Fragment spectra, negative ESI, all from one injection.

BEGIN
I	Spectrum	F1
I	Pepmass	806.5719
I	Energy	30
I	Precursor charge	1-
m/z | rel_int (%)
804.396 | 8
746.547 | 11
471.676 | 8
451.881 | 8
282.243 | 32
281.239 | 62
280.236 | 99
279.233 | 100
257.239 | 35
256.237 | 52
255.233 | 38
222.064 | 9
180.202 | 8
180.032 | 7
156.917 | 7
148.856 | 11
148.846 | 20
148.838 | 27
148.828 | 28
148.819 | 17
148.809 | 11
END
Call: The ion is C46H81NO8P-. This ion alone may not settle the call. Retention 672 s.

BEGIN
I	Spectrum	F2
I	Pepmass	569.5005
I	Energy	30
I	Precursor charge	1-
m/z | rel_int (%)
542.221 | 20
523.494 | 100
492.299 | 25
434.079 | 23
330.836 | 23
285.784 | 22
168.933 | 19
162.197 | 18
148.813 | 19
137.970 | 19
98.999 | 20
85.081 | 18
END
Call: Best ion formula, uncertain: C34H66NO5-. The selected precursor is its M+1 isotope peak. Retention 673 s.

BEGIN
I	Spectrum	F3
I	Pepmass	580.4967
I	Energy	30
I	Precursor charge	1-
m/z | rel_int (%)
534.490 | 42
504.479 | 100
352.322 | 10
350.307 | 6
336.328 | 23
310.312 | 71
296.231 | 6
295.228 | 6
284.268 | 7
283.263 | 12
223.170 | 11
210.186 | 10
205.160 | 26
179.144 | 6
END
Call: Best ion formula, uncertain: C35H66NO5-. Estimated probability 0.85. Retention 676 s.
Peak assignments: 179.144 C12H19O- | 205.160 C14H21O- | 210.186 C13H24NO- | 223.170 C14H23O2- | 283.263 C18H35O2- | 295.228 C18H31O3- | 310.312 C20H40NO- | 336.328 C22H42NO- | 350.307 C22H40NO2- | 352.322 C22H42NO2- | 504.479 C33H62NO2- (loss of C2H4O3) | 534.490 C34H64NO3- (loss of CH2O2)

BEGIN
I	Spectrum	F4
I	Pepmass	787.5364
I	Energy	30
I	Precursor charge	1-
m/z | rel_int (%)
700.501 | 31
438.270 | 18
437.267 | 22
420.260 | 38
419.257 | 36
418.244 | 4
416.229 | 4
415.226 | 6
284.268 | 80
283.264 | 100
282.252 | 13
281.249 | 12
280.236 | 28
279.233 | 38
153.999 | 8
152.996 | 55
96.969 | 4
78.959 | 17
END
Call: Best ion formula, uncertain: C42H77NO10P-. The selected precursor is its M+1 isotope peak. Estimated probability 0.70. Retention 677 s.

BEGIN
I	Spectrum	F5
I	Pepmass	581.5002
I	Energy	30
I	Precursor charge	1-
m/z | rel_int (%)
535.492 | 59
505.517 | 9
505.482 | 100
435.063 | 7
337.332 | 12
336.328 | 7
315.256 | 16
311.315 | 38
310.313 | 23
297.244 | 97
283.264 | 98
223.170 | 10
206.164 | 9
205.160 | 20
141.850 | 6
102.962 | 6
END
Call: Best ion formula, uncertain: C35H66NO5-. The selected precursor is its M+1 isotope peak. Estimated probability 0.83. Retention 677 s.

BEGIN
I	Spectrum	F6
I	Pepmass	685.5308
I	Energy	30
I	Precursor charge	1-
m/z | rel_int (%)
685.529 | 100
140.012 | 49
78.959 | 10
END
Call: A weak lead: PE-Cer 36:2;O2, C38H75N2O6P, [M-H]-. Estimated probability 0.50. Retention 678 s.
Peak assignments: 78.959 O3P- | 140.012 C2H7NO4P- | 685.529 C38H74N2O6P- precursor

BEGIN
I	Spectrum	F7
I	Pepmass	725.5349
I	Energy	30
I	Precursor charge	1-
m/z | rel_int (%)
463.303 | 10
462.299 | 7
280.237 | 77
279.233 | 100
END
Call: Probably PE O-36:4, C41H76NO7P, as [M-H]-. The selected precursor is its M+1 isotope peak. Estimated probability 0.87. Retention 680 s.

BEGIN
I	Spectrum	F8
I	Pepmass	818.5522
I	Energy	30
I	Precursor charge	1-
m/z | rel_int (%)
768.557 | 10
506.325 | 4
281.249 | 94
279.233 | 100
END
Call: Best ion formula, uncertain: C44H82ClNO8P-. Estimated probability 0.66. Retention 682 s.
Peak assignments: 279.233 C18H31O2- | 281.249 C18H33O2-

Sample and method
Organism or sample type: Helicoverpa armigera
Instrument: Thermo Fusion Tribrid Orbitrap
Material: whole larvae
Time: mid response (12-24 h)
Medium: artificial diet
Treatment: artificial diet (control)
Method: negative mode
Run details: sample source: Mid
Dataset: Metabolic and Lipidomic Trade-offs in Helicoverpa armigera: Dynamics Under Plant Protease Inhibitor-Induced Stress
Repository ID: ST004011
